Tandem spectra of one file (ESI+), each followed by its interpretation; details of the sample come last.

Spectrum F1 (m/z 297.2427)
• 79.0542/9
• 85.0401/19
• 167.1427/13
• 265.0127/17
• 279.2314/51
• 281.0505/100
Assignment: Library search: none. No formula scored well. Small ions: 85.0401 C3H5N2O+, 79.0542 C6H7+. Retention 1.0 min.

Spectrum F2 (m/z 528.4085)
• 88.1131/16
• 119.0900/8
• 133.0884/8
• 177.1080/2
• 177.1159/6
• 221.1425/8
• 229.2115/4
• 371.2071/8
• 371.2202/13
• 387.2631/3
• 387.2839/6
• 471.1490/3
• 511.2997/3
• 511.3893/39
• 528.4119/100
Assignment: Best ion formula, uncertain: C26H58NO9+. This spectrum alone may not be enough to confirm it. Retention 1.1 min.

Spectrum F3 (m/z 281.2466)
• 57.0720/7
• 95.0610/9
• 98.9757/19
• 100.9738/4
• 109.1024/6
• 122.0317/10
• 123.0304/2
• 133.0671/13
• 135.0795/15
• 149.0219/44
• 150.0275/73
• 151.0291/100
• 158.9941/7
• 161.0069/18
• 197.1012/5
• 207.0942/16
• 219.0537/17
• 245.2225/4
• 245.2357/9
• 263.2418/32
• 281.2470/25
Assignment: Best ion formula, uncertain: C18H33O2+. This spectrum alone may not be enough to confirm it. Much of the strong signal is not assigned to this ion. Retention 1.1 min.

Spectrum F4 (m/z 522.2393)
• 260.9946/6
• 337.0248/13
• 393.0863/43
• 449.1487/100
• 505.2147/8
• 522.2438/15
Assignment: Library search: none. No formula scored well. Retention 0.8 min.

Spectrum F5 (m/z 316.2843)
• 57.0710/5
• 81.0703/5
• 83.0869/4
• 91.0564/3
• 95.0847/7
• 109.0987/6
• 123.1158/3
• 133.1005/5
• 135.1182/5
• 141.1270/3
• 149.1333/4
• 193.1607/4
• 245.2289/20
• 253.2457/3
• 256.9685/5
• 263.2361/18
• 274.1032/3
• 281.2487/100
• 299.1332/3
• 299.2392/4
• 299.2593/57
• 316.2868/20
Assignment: Best ion formula, uncertain: C18H38NO3+. Another ion of the same compound would help confirm this. Retention 1.0 min.
Peak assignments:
- 81.0703 C6H9+
- 263.2361 C18H31O+
- 281.2487 C18H33O2+
- 299.2593 C18H35O3+
- 316.2868 precursor

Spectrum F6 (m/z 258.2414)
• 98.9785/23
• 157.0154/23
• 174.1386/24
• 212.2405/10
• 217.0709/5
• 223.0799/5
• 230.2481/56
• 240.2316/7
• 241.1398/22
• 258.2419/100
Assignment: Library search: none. No formula scored well. Losses from the precursor: H2O to 240.2316, CO to 230.2481. Retention 1.3 min.

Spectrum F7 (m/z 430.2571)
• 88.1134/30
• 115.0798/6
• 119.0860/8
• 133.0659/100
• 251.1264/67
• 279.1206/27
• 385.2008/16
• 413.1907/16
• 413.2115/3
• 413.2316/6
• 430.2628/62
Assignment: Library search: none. No formula scored well. Losses from the precursor: C2H7N to 385.2008. Small ions: 119.0860 C9H11+. Retention 0.9 min.

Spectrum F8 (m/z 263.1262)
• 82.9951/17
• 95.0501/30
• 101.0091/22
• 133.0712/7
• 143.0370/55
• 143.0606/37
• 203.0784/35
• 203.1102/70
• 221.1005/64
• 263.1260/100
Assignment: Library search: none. No formula scored well. Small ions: 143.0606 C9H7N2+, 95.0501 C6H7O+. Retention 1.0 min.

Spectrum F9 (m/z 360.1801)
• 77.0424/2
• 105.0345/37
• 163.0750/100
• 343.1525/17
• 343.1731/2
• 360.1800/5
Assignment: Tentatively Di(propylene glycol) dibenzoate, CC(COCC(C)OC(=O)c1ccccc1)OC(=O)c1ccccc1 or a related isomer (C20H22O5, [M+NH4]+). Retention 1.0 min.
Peak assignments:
- 105.0345 C7H5O+
- 163.0750 C10H11O2+
- 360.1800 precursor
Candidates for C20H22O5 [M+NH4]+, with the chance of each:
- Di(propylene glycol) dibenzoate, CC(COCC(C)OC(=O)c1ccccc1)OC(=O)c1ccccc1, p=0.40
- 3-(3-benzoyloxypropoxy)propyl benzoate, O=C(OCCCOCCCOC(=O)c1ccccc1)c1ccccc1, p=0.08
- 2-(2-benzoyloxypropoxy)propyl benzoate, CC(COC(=O)c1ccccc1)OCC(C)OC(=O)c1ccccc1, p=0.04
- 2-(1-benzoyloxypropan-2-yloxy)propyl benzoate, CC(COC(=O)c1ccccc1)OC(C)COC(=O)c1ccccc1, p=0.03
- other, p=0.45

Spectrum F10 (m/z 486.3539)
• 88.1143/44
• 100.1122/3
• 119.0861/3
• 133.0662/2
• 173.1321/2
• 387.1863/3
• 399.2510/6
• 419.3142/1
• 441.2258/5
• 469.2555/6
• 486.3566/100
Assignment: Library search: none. No formula scored well. Small ions: 119.0861 C9H11+, 100.1122 C6H14N+. Retention 1.2 min.

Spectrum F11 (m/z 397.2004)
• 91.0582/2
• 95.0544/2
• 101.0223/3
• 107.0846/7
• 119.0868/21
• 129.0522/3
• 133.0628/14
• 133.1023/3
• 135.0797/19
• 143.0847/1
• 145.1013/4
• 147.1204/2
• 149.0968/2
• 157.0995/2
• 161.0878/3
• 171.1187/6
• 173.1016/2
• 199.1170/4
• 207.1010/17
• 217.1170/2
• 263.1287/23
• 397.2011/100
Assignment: Composition C24H29O5+; not identified further. This scan alone may not settle the call. Retention 1.2 min.

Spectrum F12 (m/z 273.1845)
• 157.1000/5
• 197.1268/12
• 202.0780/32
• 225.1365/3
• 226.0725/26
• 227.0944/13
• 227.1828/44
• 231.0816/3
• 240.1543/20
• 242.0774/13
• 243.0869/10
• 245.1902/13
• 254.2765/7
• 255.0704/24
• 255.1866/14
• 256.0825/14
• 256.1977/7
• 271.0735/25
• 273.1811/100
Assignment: Best ion formula, uncertain: C18H25O2+. This scan alone may not settle the call. Retention 1.2 min.

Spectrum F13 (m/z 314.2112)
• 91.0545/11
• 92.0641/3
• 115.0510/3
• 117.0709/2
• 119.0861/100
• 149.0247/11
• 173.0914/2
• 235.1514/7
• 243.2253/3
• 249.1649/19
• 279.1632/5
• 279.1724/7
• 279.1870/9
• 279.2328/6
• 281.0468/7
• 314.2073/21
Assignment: Best ion formula, uncertain: C20H28NO2+. Another ion of the same compound would help confirm this. Retention 1.3 min.
Peak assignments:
- 91.0545 C7H7+
- 119.0861 C9H11+
- 249.1649 C19H21+

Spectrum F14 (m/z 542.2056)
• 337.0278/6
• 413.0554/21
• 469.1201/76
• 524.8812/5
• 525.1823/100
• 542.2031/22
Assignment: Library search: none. Candidate ion formulas, none certain: C34H28N3O4+ (82% of fragment height). Losses from the precursor: NH3 to 525.1823. Retention 0.9 min.

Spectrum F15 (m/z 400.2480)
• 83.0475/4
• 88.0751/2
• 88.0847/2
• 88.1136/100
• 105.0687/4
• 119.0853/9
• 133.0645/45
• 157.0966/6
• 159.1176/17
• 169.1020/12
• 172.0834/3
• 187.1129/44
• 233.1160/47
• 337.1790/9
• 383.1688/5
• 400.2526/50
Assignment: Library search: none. No formula scored well. Small ions: 169.1020 C13H13+, 159.1176 C12H15+, 119.0853 C9H11+. Retention 1.0 min.

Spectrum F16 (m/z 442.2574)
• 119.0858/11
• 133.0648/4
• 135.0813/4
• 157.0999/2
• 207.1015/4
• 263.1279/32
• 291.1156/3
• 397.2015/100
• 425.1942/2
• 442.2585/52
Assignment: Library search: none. Candidate ion formulas, none certain: C26H36NO5+ (79% of fragment height). Assuming C26H36NO5+: fragment formulas: 397.2015 C24H29O5+, 263.1279 C15H19O4+, 135.0813 C9H11O+, 119.0858 C9H11+. Losses from the precursor: C2H7N to 397.2015. Retention 1.1 min.

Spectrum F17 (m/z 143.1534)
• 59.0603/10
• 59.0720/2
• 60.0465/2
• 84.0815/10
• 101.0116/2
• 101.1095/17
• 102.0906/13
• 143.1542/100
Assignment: Ion C8H19N2+, likely [M+H]+ of C8H18N2; structure open. Retention 1.2 min.

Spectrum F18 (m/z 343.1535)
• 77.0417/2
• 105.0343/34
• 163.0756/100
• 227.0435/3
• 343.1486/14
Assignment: Tentatively Di(propylene glycol) dibenzoate, CC(COCC(C)OC(=O)c1ccccc1)OC(=O)c1ccccc1 (C20H22O5, [M+H]+). Retention 0.9 min.
Peak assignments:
- 105.0343 C7H5O+
- 163.0756 C10H11O2+
Candidates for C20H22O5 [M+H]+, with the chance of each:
- Di(propylene glycol) dibenzoate, CC(COCC(C)OC(=O)c1ccccc1)OC(=O)c1ccccc1, p=0.69
- 2-(2-benzoyloxypropoxy)propyl benzoate, CC(COC(=O)c1ccccc1)OCC(C)OC(=O)c1ccccc1, p=0.09
- 3-(3-benzoyloxypropoxy)propyl benzoate, O=C(OCCCOCCCOC(=O)c1ccccc1)c1ccccc1, p=0.08
- 2-(1-benzoyloxypropan-2-yloxy)propyl benzoate, CC(COC(=O)c1ccccc1)OC(C)COC(=O)c1ccccc1, p=0.08
- other, p=0.06

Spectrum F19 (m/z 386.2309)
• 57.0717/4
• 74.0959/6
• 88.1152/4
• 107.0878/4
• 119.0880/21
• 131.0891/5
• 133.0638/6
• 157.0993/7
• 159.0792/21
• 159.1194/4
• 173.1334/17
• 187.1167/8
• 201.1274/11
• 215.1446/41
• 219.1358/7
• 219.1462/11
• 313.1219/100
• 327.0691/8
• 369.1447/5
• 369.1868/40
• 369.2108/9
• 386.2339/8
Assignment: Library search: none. No formula scored well. Small ions: 173.1334 C13H17+, 74.0959 C4H12N+. Retention 1.1 min.

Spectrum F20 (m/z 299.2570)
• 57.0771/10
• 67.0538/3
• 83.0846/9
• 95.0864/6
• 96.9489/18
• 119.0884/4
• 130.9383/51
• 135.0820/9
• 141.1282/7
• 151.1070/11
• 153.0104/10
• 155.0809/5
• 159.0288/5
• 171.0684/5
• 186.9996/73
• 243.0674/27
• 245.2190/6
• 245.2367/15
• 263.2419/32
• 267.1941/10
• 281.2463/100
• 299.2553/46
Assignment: Composition C18H35O3+; not identified further. This scan alone may not settle the call. Retention 1.0 min.

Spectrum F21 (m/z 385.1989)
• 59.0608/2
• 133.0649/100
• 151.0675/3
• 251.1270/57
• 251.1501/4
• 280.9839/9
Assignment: Ion C23H29O5+, likely [M+H]+ of C23H28O5; structure open. Retention 1.0 min.
Peak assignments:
- 133.0649 C9H9O+
- 251.1270 C14H19O4+

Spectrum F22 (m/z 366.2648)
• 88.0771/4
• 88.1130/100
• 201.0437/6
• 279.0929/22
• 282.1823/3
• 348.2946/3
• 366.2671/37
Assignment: Best ion formula, uncertain: C21H36NO4+. Retention 1.2 min.
Peak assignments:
- 88.1130 C5H14N+
- 366.2671 precursor
Candidates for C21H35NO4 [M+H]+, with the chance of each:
- CCCCCCCCCCCCNC(Cc1ccc(O)c(O)c1)C(=O)O, p=0.07
- other, p=0.93

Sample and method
Method: positive ion mode
Run type: pooled QC
Data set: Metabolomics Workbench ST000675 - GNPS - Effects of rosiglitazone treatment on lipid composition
